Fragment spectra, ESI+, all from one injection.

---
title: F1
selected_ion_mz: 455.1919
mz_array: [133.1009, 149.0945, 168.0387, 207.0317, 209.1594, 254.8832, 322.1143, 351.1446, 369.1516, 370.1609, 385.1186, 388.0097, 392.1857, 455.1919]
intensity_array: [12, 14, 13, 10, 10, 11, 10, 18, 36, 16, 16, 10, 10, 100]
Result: Ion formula probably C20H32NaO10+. A better scan would help confirm this. RT = 3.1 min

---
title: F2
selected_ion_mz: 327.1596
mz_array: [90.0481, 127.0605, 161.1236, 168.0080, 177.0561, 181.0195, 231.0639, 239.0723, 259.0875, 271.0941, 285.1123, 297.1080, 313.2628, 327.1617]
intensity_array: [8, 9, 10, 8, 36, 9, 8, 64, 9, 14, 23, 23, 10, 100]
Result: Ion formula probably C20H23O4+. (p = 0.89). RT = 3.2 min.
Peak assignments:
327.1617 C20H23O4+ precursor
285.1123 C17H17O4+ (C3H6 lost)
271.0941 C16H15O4+ (C4H8 lost)
239.0723 C15H11O3+ (C5H12O lost)
231.0639 C13H11O4+ (C7H12 lost)
177.0561 C10H9O3+

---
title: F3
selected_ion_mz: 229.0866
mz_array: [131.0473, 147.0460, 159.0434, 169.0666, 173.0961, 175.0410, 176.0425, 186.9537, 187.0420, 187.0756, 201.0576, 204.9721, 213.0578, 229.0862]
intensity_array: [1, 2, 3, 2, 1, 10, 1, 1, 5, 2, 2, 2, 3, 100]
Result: Composition C14H13O3+; not identified further. A better scan would help confirm this. RT = 3.2 min

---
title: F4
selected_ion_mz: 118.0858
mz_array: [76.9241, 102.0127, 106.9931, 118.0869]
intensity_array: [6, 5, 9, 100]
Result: Ion formula probably C5H12NO2+. RT = 3.2 min

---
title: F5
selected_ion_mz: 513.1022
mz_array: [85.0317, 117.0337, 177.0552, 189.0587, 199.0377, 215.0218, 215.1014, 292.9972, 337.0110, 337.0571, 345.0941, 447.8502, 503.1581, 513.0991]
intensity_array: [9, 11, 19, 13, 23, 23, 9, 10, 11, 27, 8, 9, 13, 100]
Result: Ion formula probably C23H22NaO12+. A better scan would help confirm this. RT = 3.4 min

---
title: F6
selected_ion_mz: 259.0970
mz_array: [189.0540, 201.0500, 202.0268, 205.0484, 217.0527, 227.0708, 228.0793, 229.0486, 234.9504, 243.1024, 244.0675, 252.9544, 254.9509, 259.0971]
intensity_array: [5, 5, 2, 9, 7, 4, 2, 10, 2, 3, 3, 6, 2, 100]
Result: Ion C15H15O4+, likely [M+H]+ of C15H14O4; structure open. RT = 3.4 min

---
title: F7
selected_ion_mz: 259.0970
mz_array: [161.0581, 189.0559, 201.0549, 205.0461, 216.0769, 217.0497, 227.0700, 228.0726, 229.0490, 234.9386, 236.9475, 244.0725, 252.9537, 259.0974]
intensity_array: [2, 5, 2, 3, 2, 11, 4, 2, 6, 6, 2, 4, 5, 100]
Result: Ion C15H15O4+, likely [M+H]+ of C15H14O4; structure open. (p = 0.82). RT = 3.4 min.
Possible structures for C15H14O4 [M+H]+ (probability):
Ptaeroxylin, CC1=CCc2c(cc3oc(C)cc(=O)c3c2O)OC1 (31%)
not listed (69%)
Peak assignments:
259.0974 C15H15O4+ precursor
229.0490 C13H9O4+ (C2H6 lost)
227.0700 C14H11O3+ (CH4O lost)
217.0497 C12H9O4+ (C3H6 lost)
201.0549 C12H9O3+ (C3H6O lost)
189.0559 C11H9O3+ (C4H6O lost)
161.0581 C10H9O2+ (C5H6O2 lost)

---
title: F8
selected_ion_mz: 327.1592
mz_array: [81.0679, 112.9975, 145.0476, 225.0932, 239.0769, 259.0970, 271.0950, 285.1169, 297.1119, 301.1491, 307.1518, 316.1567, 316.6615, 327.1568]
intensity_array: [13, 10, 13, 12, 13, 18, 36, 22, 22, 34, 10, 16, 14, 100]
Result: Ion formula probably C20H23O4+. RT = 3.4 min

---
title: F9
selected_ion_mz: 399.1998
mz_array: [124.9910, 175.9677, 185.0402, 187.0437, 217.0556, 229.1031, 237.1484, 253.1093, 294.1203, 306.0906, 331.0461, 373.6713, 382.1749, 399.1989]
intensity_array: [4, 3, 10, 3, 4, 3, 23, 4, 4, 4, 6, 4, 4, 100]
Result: Composition C18H32NaO8+; not identified further. A better scan would help confirm this. RT = 3.5 min

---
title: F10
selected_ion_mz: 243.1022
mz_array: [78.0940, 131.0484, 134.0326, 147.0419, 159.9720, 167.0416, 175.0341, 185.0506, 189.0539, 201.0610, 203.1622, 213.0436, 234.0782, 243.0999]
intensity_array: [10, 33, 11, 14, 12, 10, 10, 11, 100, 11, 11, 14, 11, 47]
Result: Ion C15H15O3+, likely [M+H]+ of C15H14O3; structure open. Likely class: Coumarins and derivatives. (p = 0.73). RT = 3.5 min.
Peak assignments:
243.0999 C15H15O3+ precursor
189.0539 C11H9O3+ (C4H6 lost)
131.0484 C9H7O+

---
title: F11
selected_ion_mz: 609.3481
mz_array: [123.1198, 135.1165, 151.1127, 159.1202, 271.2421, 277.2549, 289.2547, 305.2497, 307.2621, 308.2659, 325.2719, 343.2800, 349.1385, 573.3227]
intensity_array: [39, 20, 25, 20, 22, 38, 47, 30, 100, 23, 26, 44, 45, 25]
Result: Ion formula probably C29H53O13+. This ion alone may not settle the call. (p = 0.62). RT = 3.6 min.
Peak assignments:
573.3227 C29H49O11+ (2 H2O lost)
325.2719 C20H37O3+
307.2621 C20H35O2+
305.2497 C20H33O2+
289.2547 C20H33O+
277.2549 C19H33O+
271.2421 C20H31+
151.1127 C10H15O+
135.1165 C10H15+

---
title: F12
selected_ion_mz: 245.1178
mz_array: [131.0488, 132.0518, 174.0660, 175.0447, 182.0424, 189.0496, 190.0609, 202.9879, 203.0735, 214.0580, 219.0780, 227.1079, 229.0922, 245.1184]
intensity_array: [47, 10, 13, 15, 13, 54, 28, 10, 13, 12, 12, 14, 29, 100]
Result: Composition C15H17O3+; not identified further. RT = 3.6 min

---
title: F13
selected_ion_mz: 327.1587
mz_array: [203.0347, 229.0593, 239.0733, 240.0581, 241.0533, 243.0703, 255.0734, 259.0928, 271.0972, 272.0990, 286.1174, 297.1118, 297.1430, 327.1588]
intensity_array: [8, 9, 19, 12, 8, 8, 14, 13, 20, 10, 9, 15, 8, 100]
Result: Ion formula probably C20H23O4+. RT = 3.7 min

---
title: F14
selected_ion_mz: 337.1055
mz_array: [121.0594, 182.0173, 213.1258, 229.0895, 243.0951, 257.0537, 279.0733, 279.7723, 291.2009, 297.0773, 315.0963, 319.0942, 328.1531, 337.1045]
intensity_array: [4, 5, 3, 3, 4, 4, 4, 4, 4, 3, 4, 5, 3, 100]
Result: Ion formula probably C20H17O5+. A better scan would help confirm this. RT = 3.7 min

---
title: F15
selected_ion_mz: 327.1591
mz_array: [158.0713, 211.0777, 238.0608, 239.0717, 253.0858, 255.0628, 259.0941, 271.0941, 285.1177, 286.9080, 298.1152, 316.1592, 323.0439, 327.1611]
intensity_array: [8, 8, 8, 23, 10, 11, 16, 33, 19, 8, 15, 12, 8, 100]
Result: Ion C20H23O4+, likely [M+H]+ of C20H22O4; structure open. RT = 3.7 min

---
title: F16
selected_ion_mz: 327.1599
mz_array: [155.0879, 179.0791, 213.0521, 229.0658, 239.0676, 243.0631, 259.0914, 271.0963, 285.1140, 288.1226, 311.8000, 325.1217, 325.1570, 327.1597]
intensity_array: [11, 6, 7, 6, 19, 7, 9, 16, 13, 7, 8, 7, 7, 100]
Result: Ion C20H23O4+, likely [M+H]+ of C20H22O4; structure open. RT = 3.7 min

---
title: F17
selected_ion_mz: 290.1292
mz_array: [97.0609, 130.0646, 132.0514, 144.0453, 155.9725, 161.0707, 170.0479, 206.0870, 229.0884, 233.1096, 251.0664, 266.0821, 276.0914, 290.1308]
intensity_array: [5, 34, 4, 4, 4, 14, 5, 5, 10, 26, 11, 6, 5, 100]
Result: Composition C18H16N3O+; not identified further. A better scan would help confirm this. RT = 3.8 min

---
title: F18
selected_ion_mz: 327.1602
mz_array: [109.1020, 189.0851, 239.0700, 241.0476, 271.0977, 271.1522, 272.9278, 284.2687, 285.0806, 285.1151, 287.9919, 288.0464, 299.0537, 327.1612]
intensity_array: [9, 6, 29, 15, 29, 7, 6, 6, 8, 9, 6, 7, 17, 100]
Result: Ion formula probably C20H23O4+. RT = 3.8 min

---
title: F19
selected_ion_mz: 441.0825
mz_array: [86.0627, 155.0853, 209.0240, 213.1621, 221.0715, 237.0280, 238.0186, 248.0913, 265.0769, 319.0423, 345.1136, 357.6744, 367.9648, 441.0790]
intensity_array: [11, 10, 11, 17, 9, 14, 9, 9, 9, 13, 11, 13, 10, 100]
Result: Ion formula probably C20H18NaO10+. This ion alone may not settle the call. RT = 3.8 min

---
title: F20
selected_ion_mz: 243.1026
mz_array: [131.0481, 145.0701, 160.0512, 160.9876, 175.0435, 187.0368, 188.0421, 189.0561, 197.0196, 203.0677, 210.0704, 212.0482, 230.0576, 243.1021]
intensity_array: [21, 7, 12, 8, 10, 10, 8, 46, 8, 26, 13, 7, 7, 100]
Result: Ion C15H15O3+, likely [M+H]+ of C15H14O3; structure open. RT = 3.8 min

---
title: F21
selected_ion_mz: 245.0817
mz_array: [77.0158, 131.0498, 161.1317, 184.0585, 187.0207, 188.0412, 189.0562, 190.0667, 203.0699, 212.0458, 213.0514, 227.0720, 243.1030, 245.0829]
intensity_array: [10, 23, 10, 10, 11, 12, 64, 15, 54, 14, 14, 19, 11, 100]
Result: Ion C14H13O4+, likely [M+H]+ of C14H12O4; structure open. (p = 0.82). RT = 3.9 min.
Possible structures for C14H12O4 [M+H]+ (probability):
Suberenone, COc1cc2oc(=O)ccc2cc1C=CC(C)=O (14%)
7-methoxy-8-[(E)-3-oxobut-1-enyl]chromen-2-one, COc1ccc2ccc(=O)oc2c1C=CC(C)=O (7%)
8-acetyl-7-hydroxy-6-prop-2-enylchromen-2-one, C=CCc1cc2ccc(=O)oc2c(C(C)=O)c1O (5%)
not listed (74%)
Peak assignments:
245.0829 C14H13O4+ precursor
227.0720 C14H11O3+ (H2O lost)
203.0699 C12H11O3+ (C2H2O lost)
189.0562 C11H9O3+ (C3H4O lost)
131.0498 C9H7O+

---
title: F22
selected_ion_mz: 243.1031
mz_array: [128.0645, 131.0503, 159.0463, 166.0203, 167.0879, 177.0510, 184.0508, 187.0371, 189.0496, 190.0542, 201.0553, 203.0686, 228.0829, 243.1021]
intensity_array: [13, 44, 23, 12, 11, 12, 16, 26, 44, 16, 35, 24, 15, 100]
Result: Ion C15H15O3+, likely [M+H]+ of C15H14O3; structure open. RT = 3.9 min

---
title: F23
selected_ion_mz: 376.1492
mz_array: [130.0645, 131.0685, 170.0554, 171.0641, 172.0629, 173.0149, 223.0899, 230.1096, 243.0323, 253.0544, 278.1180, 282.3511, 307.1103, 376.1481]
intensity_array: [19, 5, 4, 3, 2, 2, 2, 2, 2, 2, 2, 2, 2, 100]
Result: Ion formula probably C22H22N3OS+. A better scan would help confirm this. (p = 0.71). RT = 3.9 min.
Peak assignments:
376.1481 C22H22N3OS+ precursor
223.0899 C11H15N2OS+
130.0645 C9H8N+

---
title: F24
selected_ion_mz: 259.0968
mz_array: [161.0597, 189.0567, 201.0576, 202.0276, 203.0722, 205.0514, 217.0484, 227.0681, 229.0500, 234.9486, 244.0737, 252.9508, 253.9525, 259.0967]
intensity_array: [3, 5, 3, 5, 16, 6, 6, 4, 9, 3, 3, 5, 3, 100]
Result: Composition C15H15O4+; not identified further. A better scan would help confirm this. RT = 3.9 min

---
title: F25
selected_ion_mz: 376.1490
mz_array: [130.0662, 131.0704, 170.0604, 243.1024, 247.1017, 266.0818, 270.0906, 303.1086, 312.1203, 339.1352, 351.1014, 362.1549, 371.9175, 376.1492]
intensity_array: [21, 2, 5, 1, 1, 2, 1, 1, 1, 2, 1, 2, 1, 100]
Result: Ion formula probably C22H22N3OS+. A better scan would help confirm this. (p = 0.71). RT = 3.9 min.
Peak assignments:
376.1492 C22H22N3OS+ precursor
270.0906 C19H12NO+
170.0604 C11H8NO+
130.0662 C9H8N+

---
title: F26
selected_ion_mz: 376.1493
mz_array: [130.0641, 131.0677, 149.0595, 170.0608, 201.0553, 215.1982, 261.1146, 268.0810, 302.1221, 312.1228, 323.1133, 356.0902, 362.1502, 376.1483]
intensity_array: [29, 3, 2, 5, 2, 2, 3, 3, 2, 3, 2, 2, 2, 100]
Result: Ion formula probably C22H22N3OS+. A better scan would help confirm this. (p = 0.71). RT = 3.9 min.
Peak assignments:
376.1483 C22H22N3OS+ precursor
268.0810 C16H14NOS+
170.0608 C11H8NO+
130.0641 C9H8N+

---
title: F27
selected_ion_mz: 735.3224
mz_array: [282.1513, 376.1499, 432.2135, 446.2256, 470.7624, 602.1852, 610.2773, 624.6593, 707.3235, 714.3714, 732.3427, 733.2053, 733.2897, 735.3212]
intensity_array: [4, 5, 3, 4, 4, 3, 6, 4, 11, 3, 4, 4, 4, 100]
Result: [M+Na]+ of C37H44N8O7; a weak lead is Citrusin II, CC1NC(=O)C2CCCN2C(=O)CNC(=O)CNC(=O)C(Cc2c[nH]c3ccccc23)NC(=O)C(Cc2ccccc2)NC(=O)C2CCCN2C1=O or something close to it. A better scan would help confirm this. (p = 0.51). RT = 4.0 min.
Peak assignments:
735.3212 C37H44N8NaO7+ precursor
707.3235 C36H44N8NaO6+ (CO lost)
602.1852 C33H29N3NaO7+

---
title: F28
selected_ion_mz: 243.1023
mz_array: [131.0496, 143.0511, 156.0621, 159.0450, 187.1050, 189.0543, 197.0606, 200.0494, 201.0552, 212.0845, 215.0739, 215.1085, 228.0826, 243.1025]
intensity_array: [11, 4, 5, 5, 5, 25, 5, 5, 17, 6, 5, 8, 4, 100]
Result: Composition C15H15O3+; not identified further. RT = 4.0 min

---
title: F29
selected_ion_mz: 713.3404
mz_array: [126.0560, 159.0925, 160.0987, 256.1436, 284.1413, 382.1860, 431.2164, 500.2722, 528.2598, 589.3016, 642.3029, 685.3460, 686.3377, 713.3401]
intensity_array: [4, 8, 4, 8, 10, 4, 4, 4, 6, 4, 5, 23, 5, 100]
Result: Ion C37H45N8O7+, likely [M+H]+ of C37H44N8O7; structure open. Likely class: Carboxylic acids and derivatives. A better scan would help confirm this. (p = 0.93). RT = 4.0 min.
Possible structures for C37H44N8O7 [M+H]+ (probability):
CC1NC(=O)CNC(=O)CNC(=O)C(Cc2ccccc2)NC(=O)C(Cc2c[nH]c3ccccc23)NC(=O)C2CCCN2C(=O)C2CCCN2C1=O (in silico) (19%)
not listed (81%)
Peak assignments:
713.3401 C37H45N8O7+ precursor
685.3460 C36H45N8O6+ (CO lost)
642.3029 C34H40N7O6+ (C3H5NO lost)
256.1436 C15H18N3O+
159.0925 C10H11N2+
126.0560 C6H8NO2+

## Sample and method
Organism or sample type: Citrus sinensis
Mass spectrometer: maXis 4G
Preparation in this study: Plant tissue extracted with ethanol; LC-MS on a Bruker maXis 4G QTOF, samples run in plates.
This injection: material: Leaf; health: Survivor; strain: Parson Brown; hlb disease rating: 2; genotype: rootstock: Sour Orange
Project: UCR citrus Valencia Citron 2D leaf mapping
